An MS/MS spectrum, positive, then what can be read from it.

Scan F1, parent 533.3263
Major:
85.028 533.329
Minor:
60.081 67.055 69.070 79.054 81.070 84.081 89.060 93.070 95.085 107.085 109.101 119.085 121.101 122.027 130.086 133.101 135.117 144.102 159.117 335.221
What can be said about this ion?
Fragments with one fitting formula: 159.117 C12H15+, 144.102 C7H14NO2+, 135.117 C10H15+, 130.086 C6H12NO2+, 121.101 C9H13+, 119.085 C9H11+, 109.101 C8H13+, 107.085 C8H11+, 95.085 C7H11+, 93.070 C7H9+, 89.060 C4H9O2+, 85.028 C4H5O2+, 84.081 C5H10N+, 81.070 C6H9+, 79.054 C6H7+, 69.070 C5H9+, 67.055 C5H7+, 60.081 C3H10N+. Commonly read as 85.028 (the acylcarnitine marker), though other structures fit. Candidate ion formulas, none certain: C26H49N2O7S+ 0.13. RT = 5.1 min

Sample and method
Species: Homo sapiens
Acquired on: Q Exactive
Study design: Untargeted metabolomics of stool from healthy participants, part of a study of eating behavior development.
Method: C18 RP-UHPLC, Q Exactive, positive mode
Extract: ethanol-water (9:1)
Clinical group: healthy
Material: stool
Project: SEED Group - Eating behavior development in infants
